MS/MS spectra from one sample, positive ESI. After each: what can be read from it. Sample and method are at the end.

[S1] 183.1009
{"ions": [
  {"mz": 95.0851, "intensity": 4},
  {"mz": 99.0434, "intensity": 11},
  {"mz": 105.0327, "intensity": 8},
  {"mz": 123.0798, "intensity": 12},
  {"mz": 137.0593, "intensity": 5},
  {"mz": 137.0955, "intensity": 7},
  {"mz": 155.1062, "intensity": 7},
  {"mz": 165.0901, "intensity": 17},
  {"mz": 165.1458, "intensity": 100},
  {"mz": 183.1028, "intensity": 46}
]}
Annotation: Ion C10H15O3+, likely [M+H]+ of C10H14O3; structure open. Retention 2.8 min.

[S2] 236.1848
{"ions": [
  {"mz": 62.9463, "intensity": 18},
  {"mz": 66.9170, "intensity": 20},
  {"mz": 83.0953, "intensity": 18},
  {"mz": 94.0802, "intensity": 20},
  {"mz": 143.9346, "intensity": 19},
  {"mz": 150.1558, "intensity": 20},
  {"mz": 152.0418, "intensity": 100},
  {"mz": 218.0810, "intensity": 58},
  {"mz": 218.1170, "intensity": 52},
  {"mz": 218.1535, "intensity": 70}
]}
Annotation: Ion formula probably C11H26NO4+. This ion alone may not settle the call. Retention 2.9 min.

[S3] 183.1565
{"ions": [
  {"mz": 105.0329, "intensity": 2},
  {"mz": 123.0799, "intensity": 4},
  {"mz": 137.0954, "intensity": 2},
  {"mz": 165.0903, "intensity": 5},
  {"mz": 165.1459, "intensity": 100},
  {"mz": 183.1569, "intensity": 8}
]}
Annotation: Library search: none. No confident formula. Losses from the precursor: H2O to 165.1459. Retention 3.1 min.

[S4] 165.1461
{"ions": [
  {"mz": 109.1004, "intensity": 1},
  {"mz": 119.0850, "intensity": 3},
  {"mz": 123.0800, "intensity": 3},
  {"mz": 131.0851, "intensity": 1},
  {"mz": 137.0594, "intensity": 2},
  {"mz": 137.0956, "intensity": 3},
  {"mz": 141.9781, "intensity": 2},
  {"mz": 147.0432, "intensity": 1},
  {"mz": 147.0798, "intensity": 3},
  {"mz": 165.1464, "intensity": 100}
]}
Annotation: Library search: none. No confident formula. Retention 3.1 min.

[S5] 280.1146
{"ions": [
  {"mz": 100.0750, "intensity": 2},
  {"mz": 137.0567, "intensity": 100, "ion": "C6H10NaO2+"},
  {"mz": 181.0464, "intensity": 75, "ion": "C7H10NaO4+ (loss of C5H9NO)"},
  {"mz": 280.1150, "intensity": 36, "ion": "C12H19NNaO5+ precursor"}
]}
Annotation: Ion C12H19NNaO5+, likely [M+Na]+ of C12H19NO5; structure open. Confidence 0.76. Retention 3.1 min.

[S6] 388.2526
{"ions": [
  {"mz": 87.0436, "intensity": 4, "ion": "C4H7O2+"},
  {"mz": 89.0591, "intensity": 82, "ion": "C4H9O2+ (piece *CCOCCO)"},
  {"mz": 107.0696, "intensity": 7, "ion": "C4H11O3+ (piece *OCCOCCO)"},
  {"mz": 133.0853, "intensity": 100, "ion": "C6H13O3+ (piece *CCOCCOCCO)"},
  {"mz": 177.1115, "intensity": 27, "ion": "C8H17O4+ (piece *CCOCCOCCOCCO)"},
  {"mz": 221.1369, "intensity": 2},
  {"mz": 239.1474, "intensity": 3},
  {"mz": 283.1729, "intensity": 3},
  {"mz": 327.1993, "intensity": 4, "ion": "C14H31O8+ (piece *OCCOCCOCCOCCOCCOCCOCCO)"},
  {"mz": 371.2261, "intensity": 12, "ion": "C16H35O9+ (loss of NH3)"}
]}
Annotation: Likely Octaethylene glycol, OCCOCCOCCOCCOCCOCCOCCOCCO (C16H34O9, [M+NH4]+). Confidence 0.89. Retention 3.1 min.
Chance of each structure for C16H34O9 [M+NH4]+: Octaethylene glycol, OCCOCCOCCOCCOCCOCCOCCOCCO, p=89%; other, p=11%

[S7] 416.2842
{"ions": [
  {"mz": 87.0439, "intensity": 3},
  {"mz": 89.0592, "intensity": 69, "ion": "C4H9O2+"},
  {"mz": 107.0698, "intensity": 8, "ion": "C4H11O3+"},
  {"mz": 133.0854, "intensity": 100, "ion": "C6H13O3+"},
  {"mz": 151.0960, "intensity": 3},
  {"mz": 177.1115, "intensity": 29, "ion": "C8H17O4+"},
  {"mz": 239.1481, "intensity": 4},
  {"mz": 283.1746, "intensity": 4},
  {"mz": 327.2013, "intensity": 5},
  {"mz": 371.2264, "intensity": 23, "ion": "C16H35O9+ (loss of C2H7N)"}
]}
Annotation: Ion C18H42NO9+, likely [M+NH4]+ of C18H38O9; structure open. Class: Organooxygen compounds. Confidence 0.83. Retention 3.2 min.
Chance of each structure for C18H38O9 [M+NH4]+: 3,6,9,12,15,18,21,24-octaoxahexacosan-1-ol, CCOCCOCCOCCOCCOCCOCCOCCOCCO, p=41%; other, p=59%

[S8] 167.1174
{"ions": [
  {"mz": 84.0803, "intensity": 2, "ion": "C5H10N+ (loss of C4H5NO)"},
  {"mz": 107.0851, "intensity": 2, "ion": "C8H11+ (loss of CH4N2O)"},
  {"mz": 121.0643, "intensity": 1, "ion": "C8H9O+ (loss of CH6N2)"},
  {"mz": 121.1007, "intensity": 1},
  {"mz": 125.0591, "intensity": 1},
  {"mz": 125.0958, "intensity": 1, "ion": "C8H13O+ (loss of CH2N2)"},
  {"mz": 139.0749, "intensity": 2},
  {"mz": 149.0593, "intensity": 1},
  {"mz": 149.0954, "intensity": 2},
  {"mz": 167.1172, "intensity": 100, "ion": "C9H15N2O+ precursor"}
]}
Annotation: Ion C9H15N2O+, likely [M+H]+ of C9H14N2O; structure open. Confidence 0.86. Retention 3.2 min.

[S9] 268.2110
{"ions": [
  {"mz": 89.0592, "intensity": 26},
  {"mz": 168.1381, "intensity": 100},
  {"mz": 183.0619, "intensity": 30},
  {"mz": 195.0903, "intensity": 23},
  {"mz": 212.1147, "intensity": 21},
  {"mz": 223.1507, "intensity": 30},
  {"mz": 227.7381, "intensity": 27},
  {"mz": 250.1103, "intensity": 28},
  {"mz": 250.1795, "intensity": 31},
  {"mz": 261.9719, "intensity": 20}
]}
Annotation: Ion formula probably C12H30NO5+. This scan alone may not settle the call. Retention 3.2 min.

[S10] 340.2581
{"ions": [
  {"mz": 114.0906, "intensity": 2},
  {"mz": 209.1637, "intensity": 14, "ion": "C12H21N2O+"},
  {"mz": 227.1743, "intensity": 17, "ion": "C12H23N2O2+"},
  {"mz": 322.2472, "intensity": 100, "ion": "C18H32N3O2+ (loss of H2O)"},
  {"mz": 340.2576, "intensity": 94, "ion": "C18H34N3O3+ precursor"}
]}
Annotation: Likely O=C1CCCCCNC(=O)CCCCCNC(=O)CCCCCN1 (C18H33N3O3, [M+H]+). Class: Lactams. Confidence 0.75. Retention 3.4 min.
Chance of each structure for C18H33N3O3 [M+H]+: O=C1CCCCCNC(=O)CCCCCNC(=O)CCCCCN1, p=75%; other, p=25%

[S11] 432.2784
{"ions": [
  {"mz": 87.0434, "intensity": 5, "ion": "C4H7O2+"},
  {"mz": 89.0591, "intensity": 80, "ion": "C4H9O2+ (piece *CCOCCO)"},
  {"mz": 107.0696, "intensity": 7, "ion": "C4H11O3+ (piece *OCCOCCO)"},
  {"mz": 131.0697, "intensity": 3},
  {"mz": 133.0852, "intensity": 100, "ion": "C6H13O3+ (piece *CCOCCOCCO)"},
  {"mz": 151.0962, "intensity": 3},
  {"mz": 175.0955, "intensity": 2},
  {"mz": 177.1112, "intensity": 26, "ion": "C8H17O4+ (piece *CCOCCOCCOCCO)"},
  {"mz": 221.1372, "intensity": 3},
  {"mz": 415.2502, "intensity": 4}
]}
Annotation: Likely Nonaethylene glycol, OCCOCCOCCOCCOCCOCCOCCOCCOCCO (C18H38O10, [M+NH4]+). Confidence 0.88. Retention 3.4 min.
Chance of each structure for C18H38O10 [M+NH4]+: Nonaethylene glycol, OCCOCCOCCOCCOCCOCCOCCOCCOCCO, p=88%; other, p=12%

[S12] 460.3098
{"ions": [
  {"mz": 87.0434, "intensity": 6, "ion": "C4H7O2+"},
  {"mz": 89.0591, "intensity": 68, "ion": "C4H9O2+"},
  {"mz": 107.0698, "intensity": 6, "ion": "C4H11O3+"},
  {"mz": 131.0698, "intensity": 4},
  {"mz": 133.0852, "intensity": 100, "ion": "C6H13O3+"},
  {"mz": 177.1112, "intensity": 27, "ion": "C8H17O4+"},
  {"mz": 221.1376, "intensity": 3},
  {"mz": 283.1743, "intensity": 3},
  {"mz": 371.2268, "intensity": 3},
  {"mz": 415.2508, "intensity": 7}
]}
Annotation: Tentatively PEG-10EO, CCOCCOCCOCCOCCOCCOCCOCCOCCOCCO (C20H42O10, [M+NH4]+). Confidence 0.54. Retention 3.4 min.
Chance of each structure for C20H42O10 [M+NH4]+: PEG-10EO, CCOCCOCCOCCOCCOCCOCCOCCOCCOCCO, p=54%; other, p=46%

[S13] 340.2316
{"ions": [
  {"mz": 87.0433, "intensity": 14, "ion": "C4H7O2+"},
  {"mz": 89.0590, "intensity": 11, "ion": "C4H9O2+"},
  {"mz": 107.0698, "intensity": 4, "ion": "C4H11O3+"},
  {"mz": 131.0695, "intensity": 10, "ion": "C6H11O3+"},
  {"mz": 133.0851, "intensity": 22, "ion": "C6H13O3+"},
  {"mz": 175.0957, "intensity": 14, "ion": "C8H15O4+"},
  {"mz": 177.1120, "intensity": 6, "ion": "C8H17O4+"},
  {"mz": 209.1381, "intensity": 6, "ion": "C9H21O5+"},
  {"mz": 322.2483, "intensity": 11},
  {"mz": 340.2312, "intensity": 100, "ion": "C15H34NO7+ precursor"}
]}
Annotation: Ion C15H34NO7+, likely [M+NH4]+ of C15H30O7; structure open. This scan alone may not settle the call. Confidence 0.80. Retention 3.6 min.

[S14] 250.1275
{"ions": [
  {"mz": 121.0640, "intensity": 21, "ion": "C8H9O+"},
  {"mz": 127.0748, "intensity": 89, "ion": "C7H11O2+"},
  {"mz": 130.0641, "intensity": 45},
  {"mz": 155.0697, "intensity": 52, "ion": "C8H11O3+ (loss of C2H9NO3)"},
  {"mz": 173.0804, "intensity": 100, "ion": "C8H13O4+ (loss of C2H7NO2)"},
  {"mz": 218.1535, "intensity": 87},
  {"mz": 232.0937, "intensity": 76},
  {"mz": 232.1322, "intensity": 42},
  {"mz": 232.1693, "intensity": 50},
  {"mz": 245.0084, "intensity": 37}
]}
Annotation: Ion formula C10H20NO6+; adduct and structure open. This scan alone may not settle the call. Confidence 0.90. Retention 3.6 min.

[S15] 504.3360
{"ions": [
  {"mz": 87.0435, "intensity": 5, "ion": "C4H7O2+"},
  {"mz": 89.0591, "intensity": 78, "ion": "C4H9O2+"},
  {"mz": 107.0696, "intensity": 7, "ion": "C4H11O3+"},
  {"mz": 131.0695, "intensity": 4, "ion": "C6H11O3+"},
  {"mz": 133.0853, "intensity": 100, "ion": "C6H13O3+"},
  {"mz": 175.0961, "intensity": 3},
  {"mz": 177.1113, "intensity": 28, "ion": "C8H17O4+"},
  {"mz": 239.1507, "intensity": 3},
  {"mz": 283.1761, "intensity": 3},
  {"mz": 459.2821, "intensity": 4}
]}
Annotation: Tentatively CCOCCOCCOCCOCCOCCOCCOCCOCCOCCOCCO (C22H46O11, [M+NH4]+). Confidence 0.64. Retention 3.6 min.
Chance of each structure for C22H46O11 [M+NH4]+: CCOCCOCCOCCOCCOCCOCCOCCOCCOCCOCCO, p=64%; OCCOCCOCCOCCOCCCCOCCOCCOCCOCCOCCO, p=3%; other, p=33%

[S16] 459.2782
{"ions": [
  {"mz": 87.0435, "intensity": 7, "ion": "C4H7O2+"},
  {"mz": 89.0591, "intensity": 100, "ion": "C4H9O2+ (piece *CCOCCO)"},
  {"mz": 107.0696, "intensity": 8, "ion": "C4H11O3+ (piece *OCCOCCO)"},
  {"mz": 130.0854, "intensity": 2},
  {"mz": 131.0697, "intensity": 4},
  {"mz": 133.0853, "intensity": 84, "ion": "C6H13O3+ (piece *CCOCCOCCO)"},
  {"mz": 177.1114, "intensity": 12, "ion": "C8H17O4+ (piece *CCOCCOCCOCCO)"}
]}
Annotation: Likely decaethylene glycol, OCCOCCOCCOCCOCCOCCOCCOCCOCCOCCO (C20H42O11, [M+H]+). Class: Organooxygen compounds. Confidence 0.72. Retention 3.7 min.
Chance of each structure for C20H42O11 [M+H]+: decaethylene glycol, OCCOCCOCCOCCOCCOCCOCCOCCOCCOCCO, p=72%; other, p=28%

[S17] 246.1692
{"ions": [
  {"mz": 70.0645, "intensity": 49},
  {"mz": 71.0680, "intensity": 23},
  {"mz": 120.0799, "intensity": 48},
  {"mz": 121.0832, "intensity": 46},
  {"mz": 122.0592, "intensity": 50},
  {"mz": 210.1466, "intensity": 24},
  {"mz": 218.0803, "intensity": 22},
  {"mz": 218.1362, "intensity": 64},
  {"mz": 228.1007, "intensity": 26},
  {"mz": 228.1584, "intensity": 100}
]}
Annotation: Ion formula C12H24NO4+; adduct and structure open. Retention 3.9 min.

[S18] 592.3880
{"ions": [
  {"mz": 73.0645, "intensity": 2},
  {"mz": 87.0436, "intensity": 8, "ion": "C4H7O2+"},
  {"mz": 89.0591, "intensity": 94, "ion": "C4H9O2+"},
  {"mz": 107.0698, "intensity": 8, "ion": "C4H11O3+"},
  {"mz": 130.0856, "intensity": 3},
  {"mz": 131.0697, "intensity": 5, "ion": "C6H11O3+"},
  {"mz": 133.0853, "intensity": 100, "ion": "C6H13O3+"},
  {"mz": 175.0963, "intensity": 3},
  {"mz": 177.1114, "intensity": 21, "ion": "C8H17O4+"},
  {"mz": 221.1395, "intensity": 2}
]}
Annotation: Ion C26H58NO13+, likely [M+NH4]+ of C26H54O13; structure open. Confidence 0.76. Retention 4.0 min.
Chance of each structure for C26H54O13 [M+NH4]+: CCOCCOCCOCCOCCOCCOCCOCCOCCOCCOCCOCCOCCO, p=43%; OCCOCCOCCOCCOCCOCCCCOCCOCCOCCOCCOCCOCCO, p=5%; other, p=52%

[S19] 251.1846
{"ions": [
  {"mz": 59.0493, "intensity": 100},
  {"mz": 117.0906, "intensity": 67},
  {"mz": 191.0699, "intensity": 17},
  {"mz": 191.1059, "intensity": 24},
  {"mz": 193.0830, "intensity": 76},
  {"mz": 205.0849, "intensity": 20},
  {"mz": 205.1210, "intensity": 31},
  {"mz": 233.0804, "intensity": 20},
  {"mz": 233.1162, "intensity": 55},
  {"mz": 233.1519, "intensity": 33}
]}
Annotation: Ion C12H27O5+, likely [M+H]+ of C12H26O5; structure open. Retention 4.1 min.

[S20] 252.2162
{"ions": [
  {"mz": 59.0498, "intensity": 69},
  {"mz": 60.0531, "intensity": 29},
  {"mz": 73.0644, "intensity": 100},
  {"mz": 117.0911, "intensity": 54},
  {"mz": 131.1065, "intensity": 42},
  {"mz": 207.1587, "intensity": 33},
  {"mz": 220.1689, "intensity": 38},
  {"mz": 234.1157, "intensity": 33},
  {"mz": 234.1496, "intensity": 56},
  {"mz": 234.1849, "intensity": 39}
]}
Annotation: Ion C12H30NO4+, likely [M+NH4]+ of C12H26O4; structure open. Retention 4.1 min.

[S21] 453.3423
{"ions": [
  {"mz": 100.1113, "intensity": 2, "ion": "C6H14N+"},
  {"mz": 209.1639, "intensity": 10, "ion": "C12H21N2O+"},
  {"mz": 210.1478, "intensity": 10, "ion": "C12H20NO2+"},
  {"mz": 226.1905, "intensity": 5, "ion": "C12H24N3O+"},
  {"mz": 228.1579, "intensity": 1},
  {"mz": 326.2781, "intensity": 5, "ion": "C18H36N3O2+"},
  {"mz": 335.2413, "intensity": 1},
  {"mz": 336.2267, "intensity": 11, "ion": "C18H30N3O3+"},
  {"mz": 435.3309, "intensity": 46, "ion": "C24H43N4O3+ (loss of H2O)"},
  {"mz": 453.3413, "intensity": 100, "ion": "C24H45N4O4+ precursor"}
]}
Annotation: Tentatively O=C1CCCCC(=O)NCCCCCCNC(=O)CCCCC(=O)NCCCCCCN1 (C24H44N4O4, [M+H]+). Confidence 0.63. Retention 4.2 min.
Chance of each structure for C24H44N4O4 [M+H]+: O=C1CCCCC(=O)NCCCCCCNC(=O)CCCCC(=O)NCCCCCCN1, p=63%; O=C1CCCCCNC(=O)CCCCCNC(=O)CCCCCNC(=O)CCCCCN1, p=8%; other, p=29%

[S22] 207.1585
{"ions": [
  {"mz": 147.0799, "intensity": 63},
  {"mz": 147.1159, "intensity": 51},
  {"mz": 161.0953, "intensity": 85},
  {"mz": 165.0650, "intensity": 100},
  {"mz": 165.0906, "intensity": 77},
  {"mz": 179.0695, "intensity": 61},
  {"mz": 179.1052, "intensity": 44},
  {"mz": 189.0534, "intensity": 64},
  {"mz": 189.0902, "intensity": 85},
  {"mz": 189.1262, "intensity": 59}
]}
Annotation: Ion formula C10H23O4+; adduct and structure open. This scan alone may not settle the call. Retention 4.2 min.

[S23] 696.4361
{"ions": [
  {"mz": 87.0435, "intensity": 16, "ion": "C4H7O2+"},
  {"mz": 89.0591, "intensity": 100, "ion": "C4H9O2+ (piece *CCOCCO)"},
  {"mz": 107.0697, "intensity": 9, "ion": "C4H11O3+ (piece *OCCOCCO)"},
  {"mz": 117.0898, "intensity": 2},
  {"mz": 130.0855, "intensity": 2},
  {"mz": 131.0696, "intensity": 8, "ion": "C6H11O3+"},
  {"mz": 133.0853, "intensity": 95, "ion": "C6H13O3+ (piece *CCOCCOCCO)"},
  {"mz": 175.0956, "intensity": 4, "ion": "C8H15O4+"},
  {"mz": 177.1113, "intensity": 18, "ion": "C8H17O4+ (piece *CCOCCOCCOCCO)"}
]}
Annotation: Likely HO-PEG15-OH, OCCOCCOCCOCCOCCOCCOCCOCCOCCOCCOCCOCCOCCOCCOCCO (C30H62O16, [M+NH4]+). Confidence 0.89. Retention 4.4 min.
Chance of each structure for C30H62O16 [M+NH4]+: HO-PEG15-OH, OCCOCCOCCOCCOCCOCCOCCOCCOCCOCCOCCOCCOCCOCCOCCO, p=89%; other, p=11%

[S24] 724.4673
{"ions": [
  {"mz": 87.0434, "intensity": 13, "ion": "C4H7O2+"},
  {"mz": 89.0592, "intensity": 100, "ion": "C4H9O2+"},
  {"mz": 107.0697, "intensity": 12, "ion": "C4H11O3+"},
  {"mz": 122.8686, "intensity": 6},
  {"mz": 131.0695, "intensity": 9, "ion": "C6H11O3+"},
  {"mz": 133.0855, "intensity": 86, "ion": "C6H13O3+"},
  {"mz": 134.0436, "intensity": 4},
  {"mz": 177.1113, "intensity": 13, "ion": "C8H17O4+"},
  {"mz": 378.8947, "intensity": 6},
  {"mz": 530.2380, "intensity": 4}
]}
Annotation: Ion formula probably C32H70NO16+. Confidence 0.59. Retention 4.4 min.
Chance of each structure for C32H66O16 [M+NH4]+: OCCOCCOCCOCCOCCOCCOCCOCCCCOCCOCCOCCOCCOCCOCCOCCO (in silico), p=11%; CCOCCOCCOCCOCCOCCOCCOCCOCCOCCOCCOCCOCCOCCOCCOCCO, p=4%; other, p=85%

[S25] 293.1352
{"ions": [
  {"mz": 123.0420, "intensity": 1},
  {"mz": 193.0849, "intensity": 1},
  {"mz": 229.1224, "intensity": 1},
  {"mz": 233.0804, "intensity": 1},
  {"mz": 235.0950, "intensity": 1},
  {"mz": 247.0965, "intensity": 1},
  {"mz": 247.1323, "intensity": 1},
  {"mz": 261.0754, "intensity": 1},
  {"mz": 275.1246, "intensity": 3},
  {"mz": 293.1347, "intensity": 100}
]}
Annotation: Ion formula probably C14H22NaO5+. This ion alone may not settle the call. Retention 4.5 min.

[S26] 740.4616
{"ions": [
  {"mz": 87.0436, "intensity": 21, "ion": "C4H7O2+"},
  {"mz": 89.0592, "intensity": 98, "ion": "C4H9O2+ (piece *CCOCCO)"},
  {"mz": 107.0698, "intensity": 11, "ion": "C4H11O3+ (piece *OCCOCCO)"},
  {"mz": 130.0862, "intensity": 2},
  {"mz": 131.0705, "intensity": 7, "ion": "C6H11O3+"},
  {"mz": 133.0855, "intensity": 100, "ion": "C6H13O3+ (piece *CCOCCOCCO)"},
  {"mz": 175.0959, "intensity": 2},
  {"mz": 177.1116, "intensity": 21, "ion": "C8H17O4+ (piece *CCOCCOCCOCCO)"},
  {"mz": 618.8735, "intensity": 2},
  {"mz": 625.9201, "intensity": 2}
]}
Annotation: Likely HO-PEG16-OH, OCCOCCOCCOCCOCCOCCOCCOCCOCCOCCOCCOCCOCCOCCOCCOCCO (C32H66O17, [M+NH4]+). Confidence 0.83. Retention 4.5 min.
Chance of each structure for C32H66O17 [M+NH4]+: HO-PEG16-OH, OCCOCCOCCOCCOCCOCCOCCOCCOCCOCCOCCOCCOCCOCCOCCOCCO, p=83%; other, p=17%

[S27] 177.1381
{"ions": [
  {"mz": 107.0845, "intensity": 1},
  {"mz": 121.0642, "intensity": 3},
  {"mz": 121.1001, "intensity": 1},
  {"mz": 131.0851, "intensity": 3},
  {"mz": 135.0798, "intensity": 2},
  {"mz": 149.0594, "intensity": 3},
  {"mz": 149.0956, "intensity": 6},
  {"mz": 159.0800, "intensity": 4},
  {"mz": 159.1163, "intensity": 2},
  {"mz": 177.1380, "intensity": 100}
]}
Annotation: Ion formula probably C11H17N2+. This ion alone may not settle the call. Retention 4.5 min.

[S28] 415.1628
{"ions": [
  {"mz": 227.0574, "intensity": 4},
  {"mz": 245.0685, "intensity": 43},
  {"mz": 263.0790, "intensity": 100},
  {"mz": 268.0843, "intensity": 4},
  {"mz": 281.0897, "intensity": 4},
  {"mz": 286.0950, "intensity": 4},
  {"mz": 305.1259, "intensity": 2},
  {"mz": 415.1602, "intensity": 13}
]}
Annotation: Reads as metal adduct ion. Confidence 0.54. Retention 4.6 min.

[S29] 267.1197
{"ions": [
  {"mz": 207.0986, "intensity": 100, "ion": "C10H16NaO3+ (loss of C2H4O2)"},
  {"mz": 209.1176, "intensity": 2},
  {"mz": 221.1153, "intensity": 2},
  {"mz": 231.1372, "intensity": 2},
  {"mz": 249.1106, "intensity": 3},
  {"mz": 249.1472, "intensity": 6},
  {"mz": 267.1202, "intensity": 53, "ion": "C12H20NaO5+ precursor"}
]}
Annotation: Ion formula probably C12H20NaO5+. May be an in-source fragment. Confidence 0.78. Retention 4.6 min.

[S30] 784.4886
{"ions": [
  {"mz": 87.0434, "intensity": 22, "ion": "C4H7O2+"},
  {"mz": 89.0591, "intensity": 100, "ion": "C4H9O2+ (piece *CCOCCO)"},
  {"mz": 107.0698, "intensity": 7, "ion": "C4H11O3+ (piece *OCCOCCO)"},
  {"mz": 117.0905, "intensity": 3},
  {"mz": 130.0858, "intensity": 2},
  {"mz": 131.0699, "intensity": 9, "ion": "C6H11O3+"},
  {"mz": 133.0854, "intensity": 92, "ion": "C6H13O3+ (piece *CCOCCOCCO)"},
  {"mz": 175.0958, "intensity": 4},
  {"mz": 177.1116, "intensity": 16, "ion": "C8H17O4+ (piece *CCOCCOCCOCCO)"}
]}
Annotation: Likely HO-PEG17-OH, OCCOCCOCCOCCOCCOCCOCCOCCOCCOCCOCCOCCOCCOCCOCCOCCOCCO (C34H70O18, [M+NH4]+). Class: Organooxygen compounds. Confidence 0.87. Retention 4.6 min.
Chance of each structure for C34H70O18 [M+NH4]+: HO-PEG17-OH, OCCOCCOCCOCCOCCOCCOCCOCCOCCOCCOCCOCCOCCOCCOCCOCCOCCO, p=87%; other, p=13%

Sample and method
Source given for the study: environmental samples
MS platform: LTQ Orbitrap Elite
Material: sea spray aerosol on filter
Title: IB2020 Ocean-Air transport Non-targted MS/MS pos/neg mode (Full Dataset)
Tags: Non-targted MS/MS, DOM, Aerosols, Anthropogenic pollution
